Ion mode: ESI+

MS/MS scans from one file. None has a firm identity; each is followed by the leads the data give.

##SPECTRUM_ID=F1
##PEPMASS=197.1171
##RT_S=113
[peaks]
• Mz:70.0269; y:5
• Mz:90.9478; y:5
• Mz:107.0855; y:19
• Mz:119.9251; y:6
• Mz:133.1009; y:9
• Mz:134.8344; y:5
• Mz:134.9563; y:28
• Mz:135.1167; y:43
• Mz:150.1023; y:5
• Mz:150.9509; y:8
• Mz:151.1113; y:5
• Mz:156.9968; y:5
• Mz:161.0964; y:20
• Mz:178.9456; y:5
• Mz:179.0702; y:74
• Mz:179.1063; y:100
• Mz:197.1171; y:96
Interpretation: Tentatively Loliolide, CC1(C)CC(O)CC2(C)OC(=O)C=C12 (C11H16O3, [M+H]+). (p = 0.60).
Fragment ions: 197.1171 = precursor; 179.1063 = C11H15O2+; 161.0964 = C11H13O+; 151.1113 = C10H15O+; 135.1167 = C10H15+; 133.1009 = C10H13+; 107.0855 = C8H11+
Structure candidates for C11H16O3 [M+H]+, most likely first: Loliolide, CC1(C)CC(O)CC2(C)OC(=O)C=C12, p=60%; 9-ethyl-8-hydroxy-4-oxatricyclo[5.2.1.02,6]decan-3-one, CCC1C(O)C2CC1C1C(=O)OCC21, p=4%; 8-ethyl-9-hydroxy-4-oxatricyclo[5.2.1.02,6]decan-3-one, CCC1C(O)C2CC1C1COC(=O)C21, p=4%; 9-ethyl-9-hydroxy-4-oxatricyclo[5.2.1.02,6]decan-3-one, CCC1(O)CC2CC1C1C(=O)OCC21, p=4%; other, p=28%

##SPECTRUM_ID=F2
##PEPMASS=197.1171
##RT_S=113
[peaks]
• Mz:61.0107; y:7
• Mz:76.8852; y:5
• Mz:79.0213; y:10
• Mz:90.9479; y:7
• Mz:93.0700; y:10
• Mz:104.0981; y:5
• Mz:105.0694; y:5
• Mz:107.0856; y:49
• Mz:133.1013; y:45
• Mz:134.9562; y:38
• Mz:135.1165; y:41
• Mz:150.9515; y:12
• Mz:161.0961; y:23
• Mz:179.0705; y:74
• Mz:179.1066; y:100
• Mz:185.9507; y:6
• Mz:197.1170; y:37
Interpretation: Ion C11H17O3+, likely [M+H]+ of C11H16O3; structure open. (p = 0.80).
Fragment ions: 197.1170 = precursor; 179.1066 = C11H15O2+; 161.0961 = C11H13O+; 135.1165 = C10H15+; 133.1013 = C10H13+; 107.0856 = C8H11+; 105.0694 = C8H9+; 93.0700 = C7H9+

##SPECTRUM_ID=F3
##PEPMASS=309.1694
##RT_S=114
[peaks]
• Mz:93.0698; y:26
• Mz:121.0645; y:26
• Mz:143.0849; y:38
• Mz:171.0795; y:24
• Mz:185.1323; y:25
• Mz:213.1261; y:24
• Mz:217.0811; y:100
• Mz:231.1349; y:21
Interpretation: The ion is C17H25O5+. This scan alone may not settle the call. Much of the strong signal is not assigned to this ion.

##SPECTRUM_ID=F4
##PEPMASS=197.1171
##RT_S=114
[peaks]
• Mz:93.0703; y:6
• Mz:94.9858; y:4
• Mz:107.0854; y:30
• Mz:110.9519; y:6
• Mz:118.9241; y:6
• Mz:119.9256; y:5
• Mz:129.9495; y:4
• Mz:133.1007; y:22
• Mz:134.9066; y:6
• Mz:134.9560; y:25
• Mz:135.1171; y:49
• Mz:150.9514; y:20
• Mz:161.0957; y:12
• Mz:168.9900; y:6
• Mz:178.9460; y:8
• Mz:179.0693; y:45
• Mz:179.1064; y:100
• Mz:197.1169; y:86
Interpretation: Tentatively Loliolide, CC1(C)CC(O)CC2(C)OC(=O)C=C12 (C11H16O3, [M+H]+). This scan alone may not settle the call. (p = 0.56).
Fragment ions: 197.1169 = precursor; 179.1064 = C11H15O2+; 161.0957 = C11H13O+; 135.1171 = C10H15+; 133.1007 = C10H13+; 107.0854 = C8H11+; 93.0703 = C7H9+
Structure candidates for C11H16O3 [M+H]+, most likely first: Loliolide, CC1(C)CC(O)CC2(C)OC(=O)C=C12, p=56%; 9-ethyl-8-hydroxy-4-oxatricyclo[5.2.1.02,6]decan-3-one, CCC1C(O)C2CC1C1C(=O)OCC21, p=4%; 8-ethyl-9-hydroxy-4-oxatricyclo[5.2.1.02,6]decan-3-one, CCC1C(O)C2CC1C1COC(=O)C21, p=4%; 9-ethyl-9-hydroxy-4-oxatricyclo[5.2.1.02,6]decan-3-one, CCC1(O)CC2CC1C1C(=O)OCC21, p=4%; other, p=32%

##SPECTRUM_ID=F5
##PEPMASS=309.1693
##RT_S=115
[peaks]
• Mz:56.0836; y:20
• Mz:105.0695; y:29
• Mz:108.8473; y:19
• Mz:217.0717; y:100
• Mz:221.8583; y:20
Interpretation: The ion is C17H25O5+. This scan alone may not settle the call. Much of the strong signal is not assigned to this ion.

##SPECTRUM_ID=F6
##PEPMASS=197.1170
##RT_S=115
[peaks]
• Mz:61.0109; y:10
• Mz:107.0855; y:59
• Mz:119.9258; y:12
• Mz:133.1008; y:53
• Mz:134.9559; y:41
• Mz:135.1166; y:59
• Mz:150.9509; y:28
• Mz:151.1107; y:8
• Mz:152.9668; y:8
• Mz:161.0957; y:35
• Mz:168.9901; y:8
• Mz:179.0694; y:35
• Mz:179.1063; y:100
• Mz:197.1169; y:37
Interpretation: [M+H]+ of C11H16O3, probably Loliolide, CC1(C)CC(O)CC2(C)OC(=O)C=C12. (p = 0.80).
Fragment ions: 197.1169 = precursor; 179.1063 = C11H15O2+; 161.0957 = C11H13O+; 135.1166 = C10H15+; 133.1008 = C10H13+; 107.0855 = C8H11+
Structure candidates for C11H16O3 [M+H]+, most likely first: Loliolide, CC1(C)CC(O)CC2(C)OC(=O)C=C12, p=80%; other, p=20%

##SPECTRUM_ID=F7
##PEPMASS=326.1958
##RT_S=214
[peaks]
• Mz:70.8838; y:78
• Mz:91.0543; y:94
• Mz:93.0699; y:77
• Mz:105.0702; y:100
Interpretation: Ion formula probably C17H28NO5+. Another ion of the same compound would help confirm this. (p = 0.72).
Fragment ions: 105.0702 = C8H9+; 93.0699 = C7H9+; 91.0543 = C7H7+

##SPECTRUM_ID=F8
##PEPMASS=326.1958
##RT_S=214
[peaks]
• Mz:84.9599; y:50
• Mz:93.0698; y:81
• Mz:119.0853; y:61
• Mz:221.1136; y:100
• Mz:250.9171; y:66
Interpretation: The ion is C17H28NO5+. Another ion of the same compound would help confirm this. Much of the strong signal is not assigned to this ion.

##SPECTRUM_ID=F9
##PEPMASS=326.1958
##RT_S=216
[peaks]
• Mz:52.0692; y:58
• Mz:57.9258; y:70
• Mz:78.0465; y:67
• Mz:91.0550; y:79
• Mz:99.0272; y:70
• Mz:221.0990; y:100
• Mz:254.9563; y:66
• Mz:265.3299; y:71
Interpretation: Ion formula probably C17H28NO5+. Another ion of the same compound would help confirm this. Much of the strong signal is not assigned to this ion.

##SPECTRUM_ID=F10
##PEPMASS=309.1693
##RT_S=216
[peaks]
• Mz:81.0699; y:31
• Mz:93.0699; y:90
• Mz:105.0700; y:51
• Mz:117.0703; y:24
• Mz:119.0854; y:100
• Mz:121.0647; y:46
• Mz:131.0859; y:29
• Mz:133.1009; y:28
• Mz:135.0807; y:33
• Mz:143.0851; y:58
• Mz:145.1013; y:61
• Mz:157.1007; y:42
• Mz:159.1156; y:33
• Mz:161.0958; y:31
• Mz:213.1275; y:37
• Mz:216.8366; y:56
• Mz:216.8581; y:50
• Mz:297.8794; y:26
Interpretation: Ion formula probably C17H25O5+. (p = 0.80).
Fragment ions: 213.1275 = C15H17O+; 161.0958 = C11H13O+; 157.1007 = C12H13+; 145.1013 = C11H13+; 143.0851 = C11H11+; 135.0807 = C9H11O+; 133.1009 = C10H13+; 131.0859 = C10H11+; 121.0647 = C8H9O+; 119.0854 = C9H11+; 117.0703 = C9H9+; 105.0700 = C8H9+; 93.0699 = C7H9+; 81.0699 = C6H9+

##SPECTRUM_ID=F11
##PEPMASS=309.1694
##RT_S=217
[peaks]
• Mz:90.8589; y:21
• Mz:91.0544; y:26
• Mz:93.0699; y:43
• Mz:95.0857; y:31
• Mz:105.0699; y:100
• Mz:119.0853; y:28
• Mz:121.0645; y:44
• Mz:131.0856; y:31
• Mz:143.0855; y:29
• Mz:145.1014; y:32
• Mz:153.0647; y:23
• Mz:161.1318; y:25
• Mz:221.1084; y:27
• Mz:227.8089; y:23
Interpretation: Ion formula probably C17H25O5+. (p = 0.76).
Fragment ions: 161.1318 = C12H17+; 145.1014 = C11H13+; 143.0855 = C11H11+; 131.0856 = C10H11+; 121.0645 = C8H9O+; 119.0853 = C9H11+; 105.0699 = C8H9+; 95.0857 = C7H11+; 93.0699 = C7H9+; 91.0544 = C7H7+

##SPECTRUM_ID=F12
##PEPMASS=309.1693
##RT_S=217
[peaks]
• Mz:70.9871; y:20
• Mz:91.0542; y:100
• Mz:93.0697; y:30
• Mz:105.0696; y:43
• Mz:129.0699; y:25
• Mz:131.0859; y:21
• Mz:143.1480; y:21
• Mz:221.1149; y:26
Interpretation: Ion formula probably C17H25O5+. This scan alone may not settle the call. (p = 0.78).
Fragment ions: 131.0859 = C10H11+; 129.0699 = C10H9+; 105.0696 = C8H9+; 93.0697 = C7H9+; 91.0542 = C7H7+

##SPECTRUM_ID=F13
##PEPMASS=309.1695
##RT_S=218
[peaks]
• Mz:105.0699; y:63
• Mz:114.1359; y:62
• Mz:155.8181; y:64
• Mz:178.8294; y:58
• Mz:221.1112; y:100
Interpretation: Ion formula probably C17H25O5+. This scan alone may not settle the call. Much of the strong signal is not assigned to this ion.

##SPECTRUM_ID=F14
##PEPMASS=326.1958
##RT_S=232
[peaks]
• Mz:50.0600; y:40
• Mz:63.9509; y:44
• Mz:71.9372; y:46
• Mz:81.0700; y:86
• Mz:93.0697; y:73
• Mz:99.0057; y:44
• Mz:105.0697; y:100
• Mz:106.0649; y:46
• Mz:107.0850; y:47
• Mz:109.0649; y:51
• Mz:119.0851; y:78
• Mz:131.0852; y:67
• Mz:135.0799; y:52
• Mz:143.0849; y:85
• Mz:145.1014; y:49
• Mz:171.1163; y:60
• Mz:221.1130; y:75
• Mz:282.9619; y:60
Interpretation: Ion formula probably C17H28NO5+. Another ion of the same compound would help confirm this. (p = 0.86).
Fragment ions: 171.1163 = C13H15+; 145.1014 = C11H13+; 143.0849 = C11H11+; 135.0799 = C9H11O+; 131.0852 = C10H11+; 119.0851 = C9H11+; 109.0649 = C7H9O+; 107.0850 = C8H11+; 105.0697 = C8H9+; 93.0697 = C7H9+; 81.0700 = C6H9+

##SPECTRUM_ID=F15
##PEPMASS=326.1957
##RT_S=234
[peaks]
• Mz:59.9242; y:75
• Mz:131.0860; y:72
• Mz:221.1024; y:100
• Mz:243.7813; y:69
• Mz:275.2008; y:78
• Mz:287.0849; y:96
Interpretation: Ion formula probably C17H28NO5+. This scan alone may not settle the call. Much of the strong signal is not assigned to this ion.

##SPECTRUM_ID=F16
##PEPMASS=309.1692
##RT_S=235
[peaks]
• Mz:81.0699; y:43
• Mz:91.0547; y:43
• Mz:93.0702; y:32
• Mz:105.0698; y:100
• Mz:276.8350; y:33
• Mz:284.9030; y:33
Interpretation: Ion C17H25O5+, likely [M+H]+ of C17H24O5; structure open. This scan alone may not settle the call. (p = 0.86).
Fragment ions: 105.0698 = C8H9+; 93.0702 = C7H9+; 91.0547 = C7H7+; 81.0699 = C6H9+
Structure candidates for C17H24O5 [M+H]+, most likely first: 15-decalonectrin, CC(=O)OC1CC2(C)C3(CO)CCC(C)=CC3OC1C21CO1, p=17%; CC(=O)OCC12CCC(C)=CC1OC1C(O)CC2(C)C12CO2, p=3%; other, p=80%

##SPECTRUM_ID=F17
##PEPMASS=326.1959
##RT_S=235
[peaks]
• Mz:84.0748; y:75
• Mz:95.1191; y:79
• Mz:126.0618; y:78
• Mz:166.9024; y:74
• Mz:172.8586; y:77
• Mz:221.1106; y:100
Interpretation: Ion formula probably C17H28NO5+. This scan alone may not settle the call. Much of the strong signal is not assigned to this ion.

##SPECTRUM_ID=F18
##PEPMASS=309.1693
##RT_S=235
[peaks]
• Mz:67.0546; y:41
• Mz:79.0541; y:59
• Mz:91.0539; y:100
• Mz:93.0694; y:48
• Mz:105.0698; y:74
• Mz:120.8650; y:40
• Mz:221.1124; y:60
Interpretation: Ion C17H25O5+, likely [M+H]+ of C17H24O5; structure open. This scan alone may not settle the call. (p = 0.85).
Fragment ions: 105.0698 = C8H9+; 93.0694 = C7H9+; 91.0539 = C7H7+; 79.0541 = C6H7+; 67.0546 = C5H7+
Structure candidates for C17H24O5 [M+H]+, most likely first: 15-decalonectrin, CC(=O)OC1CC2(C)C3(CO)CCC(C)=CC3OC1C21CO1, p=17%; CC(=O)OCC12CCC(C)=CC1OC1C(O)CC2(C)C12CO2, p=3%; other, p=80%

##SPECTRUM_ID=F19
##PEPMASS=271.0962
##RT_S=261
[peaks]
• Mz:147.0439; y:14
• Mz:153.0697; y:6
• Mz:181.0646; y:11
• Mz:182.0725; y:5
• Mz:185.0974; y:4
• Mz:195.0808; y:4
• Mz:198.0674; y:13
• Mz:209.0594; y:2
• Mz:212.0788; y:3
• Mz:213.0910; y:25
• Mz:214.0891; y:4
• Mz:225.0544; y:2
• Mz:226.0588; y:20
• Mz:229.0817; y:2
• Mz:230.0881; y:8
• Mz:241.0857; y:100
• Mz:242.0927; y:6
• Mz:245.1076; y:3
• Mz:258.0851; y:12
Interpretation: Ion C16H15O4+, likely [M+H]+ of C16H14O4; structure open. (p = 0.82).
Fragment ions: 241.0857 = C15H13O3+; 213.0910 = C14H13O2+; 198.0674 = C13H10O2+•; 195.0808 = C14H11O+; 181.0646 = C13H9O+; 153.0697 = C12H9+; 147.0439 = C9H7O2+
Structure candidates for C16H14O4 [M+H]+, most likely first: COc1cc(O)cc(C=Cc2ccc3c(c2)OCO3)c1 (in silico), p=9%; 4-[(E)-2-(1,3-benzodioxol-5-yl)ethenyl]-2-methoxyphenol, COc1cc(C=Cc2ccc3c(c2)OCO3)ccc1O, p=5%; 11-methoxy-5,6-dihydronaphtho[2,1-f][1,3]benzodioxol-3-ol, COc1c2c(cc3c1-c1ccc(O)cc1CC3)OCO2, p=5%; 5-[(E)-2-(1,3-benzodioxol-5-yl)ethenyl]-2-methoxyphenol, COc1ccc(C=Cc2ccc3c(c2)OCO3)cc1O, p=4%; COc1cc(C=Cc2ccc(O)cc2)cc2c1OCO2 (in silico), p=4%; other, p=73%
